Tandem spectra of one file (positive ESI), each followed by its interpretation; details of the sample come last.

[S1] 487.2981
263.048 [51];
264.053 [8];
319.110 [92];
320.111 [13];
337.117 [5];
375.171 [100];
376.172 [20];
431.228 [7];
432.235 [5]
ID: C29H44O4P+; most likely C29H43O4P as [M+H]+. No structure assigned. A better scan would help confirm this. Confidence 0.86. tR 6.8 min.
Peaks: m/z 263.048 C13H12O4P+; m/z 319.110 C17H20O4P+ loss of C12H24
Possible structures for C29H43O4P [M+H]+ (probability): CC(C)(C)c1cc2c(c(C(C)(C)C)c1)OP(=O)(O)Oc1c(cc(C(C)(C)C)cc1C(C)(C)C)C2, p=0.43; CC(C)(C)c1ccc2c(C(C)(C)C)c1Cc1c(C(C)(C)C)ccc(c1C(C)(C)C)OP(=O)(O)O2, p=0.03; COP1(=O)Oc2c(cc(C(C)(C)C)cc2C(C)(C)C)-c2cc(C(C)(C)C)cc(C(C)(C)C)c2O1, p=0.03; CC(C)(C)c1cc2c(c(C(C)(C)C)c1)Cc1c(cc(C(C)(C)C)cc1C(C)(C)C)OP(=O)(O)O2, p=0.03; something else, p=0.48

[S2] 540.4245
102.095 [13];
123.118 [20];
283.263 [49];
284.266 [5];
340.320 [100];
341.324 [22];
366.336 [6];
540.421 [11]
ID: Best ion formula, uncertain: C31H58NO6+. A better scan would help confirm this. tR 6.8 min.

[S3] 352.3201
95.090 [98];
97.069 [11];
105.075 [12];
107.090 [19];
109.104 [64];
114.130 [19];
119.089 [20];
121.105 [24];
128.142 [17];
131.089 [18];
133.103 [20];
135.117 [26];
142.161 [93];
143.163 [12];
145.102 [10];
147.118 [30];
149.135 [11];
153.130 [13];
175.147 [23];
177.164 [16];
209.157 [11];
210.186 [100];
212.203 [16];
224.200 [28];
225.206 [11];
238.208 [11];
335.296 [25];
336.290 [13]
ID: Ion formula C22H42NO2+; adduct and structure open. A better scan would help confirm this. Some main peaks are unassigned, so the spectrum may be mixed. tR 6.9 min.

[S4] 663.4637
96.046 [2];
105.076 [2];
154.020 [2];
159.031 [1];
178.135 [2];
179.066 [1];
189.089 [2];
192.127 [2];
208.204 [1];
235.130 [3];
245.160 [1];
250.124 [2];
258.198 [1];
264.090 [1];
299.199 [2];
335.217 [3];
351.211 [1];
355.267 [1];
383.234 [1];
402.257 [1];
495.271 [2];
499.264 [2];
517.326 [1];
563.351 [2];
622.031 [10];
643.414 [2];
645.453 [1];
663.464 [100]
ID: Best ion formula, uncertain: C33H68NaO11+. Another ion of the same compound would help confirm this. tR 6.9 min.

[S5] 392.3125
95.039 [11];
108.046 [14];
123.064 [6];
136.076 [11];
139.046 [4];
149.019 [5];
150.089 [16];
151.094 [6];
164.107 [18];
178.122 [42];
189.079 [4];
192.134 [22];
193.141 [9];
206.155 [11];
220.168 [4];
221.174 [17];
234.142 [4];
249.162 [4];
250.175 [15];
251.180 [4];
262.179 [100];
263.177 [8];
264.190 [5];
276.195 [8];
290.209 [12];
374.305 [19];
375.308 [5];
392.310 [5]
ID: Candidate ion formulas, none certain: C19H42N3O5+ 0.34. Precursor loses H2O to 374.305. By mass alone: 108.046 C6H6NO+. tR 7.0 min.

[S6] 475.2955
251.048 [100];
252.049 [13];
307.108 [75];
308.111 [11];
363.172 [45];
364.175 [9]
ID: C28H44O4P+; most likely C28H43O4P as [M+H]+. No structure assigned. Confidence 0.90. tR 7.0 min.
Peaks: m/z 251.048 C12H12O4P+; m/z 363.172 C20H28O4P+ loss of C8H16
Possible structures for C28H43O4P [M+H]+ (probability): bis(2,4-ditert-butylphenyl) hydrogen phosphate, CC(C)(C)c1ccc(OP(=O)(O)Oc2ccc(C(C)(C)C)cc2C(C)(C)C)c(C(C)(C)C)c1, p=0.30; bis(2,6-ditert-butylphenyl) hydrogen phosphate, CC(C)(C)c1cccc(C(C)(C)C)c1OP(=O)(O)Oc1c(C(C)(C)C)cccc1C(C)(C)C, p=0.07; CC(C)(C)CC(C)(C)c1ccc(OP(=O)(O)Oc2ccc(C(C)(C)CC(C)(C)C)cc2)cc1, p=0.04; bis(3,5-ditert-butylphenyl) hydrogen phosphate, CC(C)(C)c1cc(OP(=O)(O)Oc2cc(C(C)(C)C)cc(C(C)(C)C)c2)cc(C(C)(C)C)c1, p=0.03; something else, p=0.56

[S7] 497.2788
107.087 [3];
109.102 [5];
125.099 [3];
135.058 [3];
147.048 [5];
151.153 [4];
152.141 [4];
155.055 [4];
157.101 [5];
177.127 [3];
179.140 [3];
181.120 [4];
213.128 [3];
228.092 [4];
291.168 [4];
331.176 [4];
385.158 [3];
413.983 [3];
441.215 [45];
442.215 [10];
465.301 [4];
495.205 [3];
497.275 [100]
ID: By mass alone: 109.102 C8H13+, 107.087 C8H11+. tR 7.0 min.

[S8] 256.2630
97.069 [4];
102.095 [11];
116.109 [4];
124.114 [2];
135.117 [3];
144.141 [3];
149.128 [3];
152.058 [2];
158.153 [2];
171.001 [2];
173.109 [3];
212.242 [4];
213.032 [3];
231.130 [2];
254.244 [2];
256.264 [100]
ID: Best ion formula, uncertain: C16H34NO+. tR 7.1 min.

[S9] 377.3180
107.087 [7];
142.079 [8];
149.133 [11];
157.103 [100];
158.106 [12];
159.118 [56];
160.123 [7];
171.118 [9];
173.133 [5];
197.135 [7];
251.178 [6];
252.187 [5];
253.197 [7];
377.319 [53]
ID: Best ion formula, uncertain: C28H41+. Confidence 0.75. tR 7.2 min.
Peaks: m/z 149.133 C11H17+; m/z 157.103 C12H13+; m/z 159.118 C12H15+; m/z 171.118 C13H15+; m/z 173.133 C13H17+; m/z 197.135 C15H17+ loss of C13H24; m/z 253.197 C19H25+ loss of C9H16; m/z 377.319 C28H41+ precursor

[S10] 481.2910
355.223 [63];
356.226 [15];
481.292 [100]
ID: Best ion formula, uncertain: C28H42NaO5+. A better scan would help confirm this. tR 7.3 min.

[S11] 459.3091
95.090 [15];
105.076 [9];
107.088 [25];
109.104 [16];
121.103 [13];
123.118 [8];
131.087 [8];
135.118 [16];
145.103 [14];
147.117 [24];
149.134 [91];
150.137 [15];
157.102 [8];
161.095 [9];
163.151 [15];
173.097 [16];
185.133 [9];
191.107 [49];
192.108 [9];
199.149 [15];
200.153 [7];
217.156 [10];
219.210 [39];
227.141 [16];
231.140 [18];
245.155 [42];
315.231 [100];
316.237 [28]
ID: C28H43O5+; most likely C28H42O5 as [M+H]+. No structure assigned. Confidence 0.84. tR 7.3 min.
Peaks: m/z 123.118 C9H15+; m/z 131.087 C10H11+; m/z 135.118 C10H15+; m/z 145.103 C11H13+; m/z 147.117 C11H15+; m/z 149.134 C11H17+; m/z 157.102 C12H13+; m/z 173.097 C12H13O+; m/z 185.133 C14H17+; m/z 191.107 C12H15O2+; m/z 199.149 C15H19+; m/z 219.210 C16H27+; m/z 231.140 C15H19O2+; m/z 245.155 C16H21O2+; m/z 315.231 C21H31O2+ loss of C7H12O3
Possible structures for C28H42O5 [M+H]+ (probability): Chaxine B, CC(C)C(C)C=CC(C)C1CCC2C(=CC(=O)OC3(C)CCC(O)CC3=O)C(=O)CCC21C, p=0.19; something else, p=0.81

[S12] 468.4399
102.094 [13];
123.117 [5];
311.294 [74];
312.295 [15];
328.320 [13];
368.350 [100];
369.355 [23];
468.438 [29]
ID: Ion formula C29H58NO3+; adduct and structure open. A better scan would help confirm this. tR 7.3 min.

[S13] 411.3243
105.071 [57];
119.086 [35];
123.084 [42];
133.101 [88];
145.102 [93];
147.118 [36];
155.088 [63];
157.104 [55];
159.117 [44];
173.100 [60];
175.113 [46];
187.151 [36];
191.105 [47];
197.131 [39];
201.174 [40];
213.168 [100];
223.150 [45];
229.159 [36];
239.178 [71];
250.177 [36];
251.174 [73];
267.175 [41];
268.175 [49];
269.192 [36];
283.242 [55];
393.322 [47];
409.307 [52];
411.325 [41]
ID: Best ion formula, uncertain: C28H43O2+. tR 7.4 min.

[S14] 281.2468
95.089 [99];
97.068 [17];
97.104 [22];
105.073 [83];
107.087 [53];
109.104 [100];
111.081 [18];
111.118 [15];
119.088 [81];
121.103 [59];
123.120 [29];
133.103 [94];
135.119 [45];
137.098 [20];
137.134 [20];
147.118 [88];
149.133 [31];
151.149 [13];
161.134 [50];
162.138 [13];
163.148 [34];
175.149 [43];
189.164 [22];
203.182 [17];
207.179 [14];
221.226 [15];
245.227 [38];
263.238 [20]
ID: Ion formula C18H33O2+; adduct and structure open. A better scan would help confirm this. Some main peaks are unassigned, so the spectrum may be mixed. tR 7.4 min.

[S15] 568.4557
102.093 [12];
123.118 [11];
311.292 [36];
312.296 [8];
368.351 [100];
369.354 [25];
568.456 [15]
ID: Best ion formula, uncertain: C33H62NO6+. A better scan would help confirm this. tR 7.4 min.

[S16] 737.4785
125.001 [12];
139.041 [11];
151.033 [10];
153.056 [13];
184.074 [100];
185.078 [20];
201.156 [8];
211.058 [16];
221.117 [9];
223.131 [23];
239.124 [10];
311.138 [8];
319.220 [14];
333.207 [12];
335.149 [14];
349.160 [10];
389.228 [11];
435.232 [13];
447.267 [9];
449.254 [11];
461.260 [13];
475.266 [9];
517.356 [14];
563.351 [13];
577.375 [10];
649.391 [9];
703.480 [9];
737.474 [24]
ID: By mass alone: 153.056 C8H9O3+, 139.041 C7H7O3+. tR 7.5 min.

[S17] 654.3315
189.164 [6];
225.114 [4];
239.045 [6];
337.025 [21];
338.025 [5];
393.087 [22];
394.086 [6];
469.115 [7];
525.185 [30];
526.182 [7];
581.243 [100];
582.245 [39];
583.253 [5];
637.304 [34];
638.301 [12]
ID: Best ion formula, uncertain: C33H54NO8P2+. A better scan would help confirm this. Confidence 0.76. tR 7.5 min.
Peaks: m/z 189.164 C14H21+; m/z 225.114 C12H17O4+; m/z 239.045 C4H17O7P2+; m/z 337.025 C11H15O8P2+; m/z 393.087 C15H23O8P2+; m/z 394.086 C14H22NO8P2+; m/z 525.185 C25H35O8P2+ loss of C8H19N; m/z 581.243 C29H43O8P2+ loss of C4H11N; m/z 638.301 C32H50NO8P2+ loss of CH4

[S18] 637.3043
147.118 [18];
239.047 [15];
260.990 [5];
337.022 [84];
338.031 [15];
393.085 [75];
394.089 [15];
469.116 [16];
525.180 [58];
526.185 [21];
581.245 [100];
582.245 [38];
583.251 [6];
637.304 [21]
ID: Best ion formula, uncertain: C33H51O8P2+. tR 7.6 min.

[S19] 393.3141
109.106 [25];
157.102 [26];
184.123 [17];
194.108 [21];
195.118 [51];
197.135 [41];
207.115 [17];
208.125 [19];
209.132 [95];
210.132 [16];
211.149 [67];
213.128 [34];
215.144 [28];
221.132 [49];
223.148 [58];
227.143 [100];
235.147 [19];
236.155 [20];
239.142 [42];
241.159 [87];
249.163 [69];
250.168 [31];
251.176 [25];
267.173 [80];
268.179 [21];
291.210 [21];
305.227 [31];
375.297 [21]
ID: Best ion formula, uncertain: C28H41O+. A better scan would help confirm this. tR 7.6 min.

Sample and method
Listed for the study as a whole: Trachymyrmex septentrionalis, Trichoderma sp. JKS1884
Mass spectrometer: maXis
Sample: time: day 2; material: fungus garden; extract: dichloromethane:methanol 2:1; treatment: untreated (dry)
Dataset: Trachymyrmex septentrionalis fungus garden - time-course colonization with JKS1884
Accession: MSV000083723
